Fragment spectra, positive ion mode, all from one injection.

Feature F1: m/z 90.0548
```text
44.0494,100% (C2H6N+)
72.0807,50%
79.0446,15%
```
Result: Likely formula C3H7NO2 ([M+H]+, ion C3H8NO2+). Estimated probability 0.83. Observed at 3.3 min. CE 50.
Chance of each structure for C3H7NO2 [M+H]+: 0.14 Alanine, CC(N)C(=O)O | 0.03 Sarcosine, CNCC(=O)O | 0.83 not listed

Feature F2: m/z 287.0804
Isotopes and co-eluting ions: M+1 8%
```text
81.0699,27% (C6H9+)
97.0049,37% (CH6O3P+)
111.0208,20% (C2H8O3P+)
177.0679,100% (C7H14O3P+)
180.0807,86%
181.0889,25%
```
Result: Likely formula C9H20O6P2 ([M+H]+, ion C9H21O6P2+). Estimated probability 0.70. Observed at 3.3 min. CE 50.
Chance of each structure for C9H20O6P2 [M+H]+: 0.38 CCC1(COP(C)(=O)OC)COP(C)(=O)OC1 | 0.62 not listed

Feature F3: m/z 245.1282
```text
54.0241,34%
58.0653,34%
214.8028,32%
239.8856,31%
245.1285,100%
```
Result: Ion formula probably C14H17N2O2+. Observed at 3.3 min. CE 50.

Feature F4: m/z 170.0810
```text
55.0541,67% (C4H7+)
134.0596,55% (C8H8NO+)
152.0706,100% (C8H10NO2+)
164.1021,42%
```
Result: [M+H]+ of C8H11NO3; best candidate, uncertain: pyridoxine, Cc1ncc(CO)c(CO)c1O. Estimated probability 0.60. The spectrum may be mixed. Observed at 3.3 min. CE 50.
Chance of each structure for C8H11NO3 [M+H]+: 0.60 pyridoxine, Cc1ncc(CO)c(CO)c1O | 0.40 not listed

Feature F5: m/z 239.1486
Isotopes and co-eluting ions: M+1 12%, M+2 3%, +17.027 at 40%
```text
57.0193,15%
89.0596,100% (C4H9O2+)
93.0366,15%
133.0859,23% (C6H13O3+)
184.9169,14%
187.9606,14%
```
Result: [M+H]+ of C10H22O6; best candidate, uncertain: pentaethylene glycol, OCCOCCOCCOCCOCCO. Estimated probability 0.57. Observed at 3.3 min. CE 50.
Chance of each structure for C10H22O6 [M+H]+: 0.57 pentaethylene glycol, OCCOCCOCCOCCOCCO | 0.43 not listed

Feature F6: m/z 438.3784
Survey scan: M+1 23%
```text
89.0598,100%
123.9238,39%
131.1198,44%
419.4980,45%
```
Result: Ion formula probably C23H52NO6+. A better scan would help confirm this. Some main peaks are unassigned, so the spectrum may be mixed. Observed at 3.3 min. CE 50.

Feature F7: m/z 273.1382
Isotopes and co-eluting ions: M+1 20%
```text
78.8817,31%
106.0666,26%
120.0746,27%
167.0729,54% (C12H9N+•)
180.0805,100% (C13H10N+)
181.0895,30%
```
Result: Ion formula probably C19H17N2+. A better scan would help confirm this. Estimated probability 0.83. Observed at 3.3 min. CE 50.
Chance of each structure for C19H16N2 [M+H]+: 0.19 N,N'-diphenylbenzenecarboximidamide, c1ccc(N=C(Nc2ccccc2)c2ccccc2)cc1 | 0.03 1,3-diphenyl-2H-benzimidazole, c1ccc(N2CN(c3ccccc3)c3ccccc32)cc1 | 0.78 not listed

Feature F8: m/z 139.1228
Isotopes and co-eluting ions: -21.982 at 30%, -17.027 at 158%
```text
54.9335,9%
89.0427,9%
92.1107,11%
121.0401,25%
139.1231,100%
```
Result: Ion formula probably C8H15N2+. Observed at 3.3 min. CE 50.

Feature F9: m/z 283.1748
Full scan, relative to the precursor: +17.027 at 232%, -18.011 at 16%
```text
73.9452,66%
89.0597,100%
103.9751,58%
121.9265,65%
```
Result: [M+H]+ of C12H26O7; a weak lead is Hexaethylene glycol, OCCOCCOCCOCCOCCOCCO or something close to it. Observed at 3.3 min. CE 50.

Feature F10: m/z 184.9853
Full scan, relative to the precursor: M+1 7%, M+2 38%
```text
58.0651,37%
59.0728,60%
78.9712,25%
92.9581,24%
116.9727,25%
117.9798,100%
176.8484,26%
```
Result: Reads as inorganic or metal-containing ion. A better scan would help confirm this. Estimated probability 0.78. Observed at 3.3 min. CE 50.

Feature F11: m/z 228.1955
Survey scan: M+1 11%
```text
60.0808,47% (C3H10N+)
67.0543,67% (C5H7+)
67.8982,41%
95.0860,100% (C7H11+)
```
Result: Likely formula C13H25NO2 ([M+H]+, ion C13H26NO2+). Estimated probability 0.75. Observed at 3.3 min. CE 50.

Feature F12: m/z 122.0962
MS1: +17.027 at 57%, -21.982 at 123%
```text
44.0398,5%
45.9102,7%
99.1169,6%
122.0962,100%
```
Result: Ion formula probably C8H12N+. Observed at 3.3 min. CE 50.

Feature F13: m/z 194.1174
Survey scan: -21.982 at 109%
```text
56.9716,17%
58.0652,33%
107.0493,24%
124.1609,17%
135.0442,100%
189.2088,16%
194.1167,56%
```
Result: Mass differences fit C3H9N to 135.0442. By mass alone: 107.0493 C7H7O+, 58.0652 C3H8N+. No formula scored well. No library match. Observed at 3.4 min. CE 50.

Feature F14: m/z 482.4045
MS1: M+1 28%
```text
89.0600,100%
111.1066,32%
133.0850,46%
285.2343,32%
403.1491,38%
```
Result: Likely formula C25H52O7 ([M+NH4]+, ion C25H56NO7+). A better scan would help confirm this. Estimated probability 0.87. Observed at 3.4 min. CE 50.
Chance of each structure for C25H52O7 [M+NH4]+: 0.25 CCCCCCCCCCCCCOCCOCCOCCOCCOCCOCCO | 0.05 CCCCCCCCCCCC(C)OCCOCCOCCOCCOCCOCCO (in silico) | 0.70 not listed

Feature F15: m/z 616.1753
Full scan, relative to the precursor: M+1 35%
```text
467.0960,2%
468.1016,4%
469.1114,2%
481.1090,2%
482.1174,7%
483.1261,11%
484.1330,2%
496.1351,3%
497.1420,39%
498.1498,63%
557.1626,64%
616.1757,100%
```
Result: Formula candidates: C35H29F3NO4S+ (100% of fragment height). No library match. Observed at 3.4 min. CE 50.

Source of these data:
Organism: Homo sapiens (uninfected)
Instrument: Thermo Orbitrap Exploris 240
Sample metadata: health: uninfected; material: red blood cells; time: 8 h; treatment: vehicle (DMSO); chromatography: HILIC; Atlantis Premier BEH Z-HILIC (100 x 2.1mm, 1.7um)
Study: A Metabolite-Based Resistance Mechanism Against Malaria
